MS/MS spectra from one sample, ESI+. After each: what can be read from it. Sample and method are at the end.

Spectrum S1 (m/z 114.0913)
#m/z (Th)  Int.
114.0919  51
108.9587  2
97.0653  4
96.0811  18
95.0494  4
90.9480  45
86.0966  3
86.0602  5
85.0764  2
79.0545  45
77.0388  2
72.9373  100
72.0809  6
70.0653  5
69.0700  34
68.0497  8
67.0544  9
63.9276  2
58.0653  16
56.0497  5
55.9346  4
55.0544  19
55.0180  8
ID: Likely formula C6H11NO ([M+H]+, ion C6H12NO+). RT 5.9 min.

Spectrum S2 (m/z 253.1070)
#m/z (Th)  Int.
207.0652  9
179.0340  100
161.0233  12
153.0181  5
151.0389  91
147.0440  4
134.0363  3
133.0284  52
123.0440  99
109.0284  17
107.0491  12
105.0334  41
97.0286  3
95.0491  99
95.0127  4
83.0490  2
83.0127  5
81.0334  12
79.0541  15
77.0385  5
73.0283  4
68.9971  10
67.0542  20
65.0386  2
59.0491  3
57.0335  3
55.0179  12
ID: Likely formula C13H16O5 ([M+H]+, ion C13H17O5+). (p = 0.85). RT 5.9 min.
Peak assignments: 207.0652: C11H11O4+ loss of C2H6O | 179.0340: C9H7O4+ loss of C4H10O | 153.0181: C7H5O4+ | 151.0389: C8H7O3+ | 147.0440: C9H7O2+ | 133.0284: C8H5O2+ | 123.0440: C7H7O2+ | 109.0284: C6H5O2+ | 107.0491: C7H7O+ | 105.0334: C7H5O+ | 95.0491: C6H7O+ | 83.0127: C4H3O2+ | 81.0334: C5H5O+ | 79.0541: C6H7+ | 77.0385: C6H5+ | 68.9971: C3HO2+ | 67.0542: C5H7+ | 55.0179: C3H3O+

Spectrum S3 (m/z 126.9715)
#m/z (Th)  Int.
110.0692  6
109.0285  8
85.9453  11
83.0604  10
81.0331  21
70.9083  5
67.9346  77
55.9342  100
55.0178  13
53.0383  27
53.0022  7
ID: Reads as iron adduct ion (FeC3H5NO+). (p = 0.97). RT 5.9 min.

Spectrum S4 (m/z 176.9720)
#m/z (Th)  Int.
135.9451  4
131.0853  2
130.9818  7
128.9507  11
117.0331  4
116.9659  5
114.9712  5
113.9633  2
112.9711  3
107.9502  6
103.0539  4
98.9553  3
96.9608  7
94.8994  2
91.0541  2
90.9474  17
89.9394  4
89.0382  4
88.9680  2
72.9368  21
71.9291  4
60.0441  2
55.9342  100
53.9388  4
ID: Likely inorganic or metal-containing ion. (p = 0.80). RT 5.9 min.

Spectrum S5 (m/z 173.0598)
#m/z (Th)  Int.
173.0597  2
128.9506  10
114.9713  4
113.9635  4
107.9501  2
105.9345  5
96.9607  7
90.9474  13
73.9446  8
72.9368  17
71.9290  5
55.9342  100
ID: Tentative composition C11H9O2+. Another ion of the same compound would help confirm this. Much of the strong signal is not assigned to this ion. RT 5.9 min.

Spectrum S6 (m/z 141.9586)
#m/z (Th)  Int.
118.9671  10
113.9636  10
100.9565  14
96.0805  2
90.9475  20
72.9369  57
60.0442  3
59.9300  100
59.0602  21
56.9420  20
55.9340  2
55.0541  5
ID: Likely inorganic or metal-containing ion. (p = 0.80). RT 6.0 min.

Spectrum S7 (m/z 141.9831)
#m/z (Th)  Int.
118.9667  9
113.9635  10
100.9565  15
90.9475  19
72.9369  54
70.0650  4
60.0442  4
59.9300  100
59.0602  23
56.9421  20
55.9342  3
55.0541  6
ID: Likely inorganic or metal-containing ion. (p = 0.80). RT 6.0 min.

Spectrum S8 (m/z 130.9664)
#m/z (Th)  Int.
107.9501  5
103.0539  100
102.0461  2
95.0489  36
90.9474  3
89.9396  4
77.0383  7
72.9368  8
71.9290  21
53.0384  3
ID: Likely inorganic or metal-containing ion. This scan alone may not settle the call. (p = 0.78). RT 6.0 min.

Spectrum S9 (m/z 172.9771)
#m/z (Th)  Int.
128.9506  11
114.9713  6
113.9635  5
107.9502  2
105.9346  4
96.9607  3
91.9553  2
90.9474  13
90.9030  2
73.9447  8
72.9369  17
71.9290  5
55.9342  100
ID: Likely inorganic or metal-containing ion. (p = 0.80). RT 6.0 min.

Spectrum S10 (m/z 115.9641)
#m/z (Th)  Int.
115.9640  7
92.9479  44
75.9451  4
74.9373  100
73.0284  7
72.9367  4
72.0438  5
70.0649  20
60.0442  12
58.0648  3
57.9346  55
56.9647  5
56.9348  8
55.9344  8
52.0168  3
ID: Reads as nickel adduct ion (NiC2H4NO+). (p = 0.86). RT 6.0 min.

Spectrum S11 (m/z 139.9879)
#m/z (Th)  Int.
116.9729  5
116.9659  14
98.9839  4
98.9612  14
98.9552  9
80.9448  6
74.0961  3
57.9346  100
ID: Likely inorganic or metal-containing ion. (p = 0.80). RT 6.0 min.

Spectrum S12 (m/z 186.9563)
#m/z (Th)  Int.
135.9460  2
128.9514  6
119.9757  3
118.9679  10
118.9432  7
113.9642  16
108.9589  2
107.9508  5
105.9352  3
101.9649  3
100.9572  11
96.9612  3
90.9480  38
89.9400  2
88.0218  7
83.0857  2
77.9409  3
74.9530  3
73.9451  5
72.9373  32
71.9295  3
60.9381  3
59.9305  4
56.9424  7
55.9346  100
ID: Likely inorganic or metal-containing ion. (p = 0.80). RT 6.0 min.

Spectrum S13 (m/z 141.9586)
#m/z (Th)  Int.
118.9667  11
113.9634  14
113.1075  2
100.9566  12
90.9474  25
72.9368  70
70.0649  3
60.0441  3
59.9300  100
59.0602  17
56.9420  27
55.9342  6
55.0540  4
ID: Likely inorganic or metal-containing ion. (p = 0.80). RT 6.0 min.

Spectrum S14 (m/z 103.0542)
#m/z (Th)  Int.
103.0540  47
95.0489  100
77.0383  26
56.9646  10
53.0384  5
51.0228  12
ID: Ion formula C8H7+; adduct and structure open. Much of the strong signal is not assigned to this ion. RT 6.0 min.

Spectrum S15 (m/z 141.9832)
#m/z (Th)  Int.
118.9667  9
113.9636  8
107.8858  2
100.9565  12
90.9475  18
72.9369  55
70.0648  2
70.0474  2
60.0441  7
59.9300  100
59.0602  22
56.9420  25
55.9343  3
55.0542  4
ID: Likely inorganic or metal-containing ion. (p = 0.80). RT 6.0 min.

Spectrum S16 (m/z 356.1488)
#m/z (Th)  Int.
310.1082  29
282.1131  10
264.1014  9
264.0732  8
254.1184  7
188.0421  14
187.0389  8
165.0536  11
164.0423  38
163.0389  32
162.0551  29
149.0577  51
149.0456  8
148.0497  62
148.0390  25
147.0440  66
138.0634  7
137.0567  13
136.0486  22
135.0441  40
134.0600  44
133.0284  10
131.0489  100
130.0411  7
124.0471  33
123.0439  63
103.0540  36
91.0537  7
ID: Tentative composition C20H22NO5+. (p = 0.52). RT 6.1 min.
Peak assignments: 264.1014: C17H14NO2+ loss of C3H8O3 | 187.0389: C11H7O3+ | 165.0536: C9H9O3+ | 163.0389: C9H7O3+ | 162.0551: C9H8NO2+ | 148.0390: C8H6NO2+ | 147.0440: C9H7O2+ | 135.0441: C8H7O2+ | 134.0600: C8H8NO+ | 133.0284: C8H5O2+ | 131.0489: C9H7O+ | 123.0439: C7H7O2+ | 103.0540: C8H7+ | 91.0537: C7H7+

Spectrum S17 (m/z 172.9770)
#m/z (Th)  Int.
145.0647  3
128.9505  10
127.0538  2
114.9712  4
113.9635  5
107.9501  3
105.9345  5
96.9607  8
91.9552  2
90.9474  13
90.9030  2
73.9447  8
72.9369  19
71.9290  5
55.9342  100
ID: Likely inorganic or metal-containing ion. (p = 0.80). RT 6.1 min.

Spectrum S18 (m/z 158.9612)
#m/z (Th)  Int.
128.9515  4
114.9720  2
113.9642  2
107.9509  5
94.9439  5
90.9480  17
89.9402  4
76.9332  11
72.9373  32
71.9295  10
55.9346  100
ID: Likely inorganic or metal-containing ion. (p = 0.80). RT 6.1 min.

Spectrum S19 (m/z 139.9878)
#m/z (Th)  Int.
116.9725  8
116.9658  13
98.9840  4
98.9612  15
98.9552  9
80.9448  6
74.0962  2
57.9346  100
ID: Likely inorganic or metal-containing ion. (p = 0.80). RT 6.1 min.

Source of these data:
Source: Piper
Instrument: Orbitrap ID-X
Preparation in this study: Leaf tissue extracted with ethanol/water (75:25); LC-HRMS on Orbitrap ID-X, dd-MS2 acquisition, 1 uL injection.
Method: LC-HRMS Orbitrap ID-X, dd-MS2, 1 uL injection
Extract: ethanol/water 75:25
Material: leaf
Title: Piper Plants LC-HRMS Screening
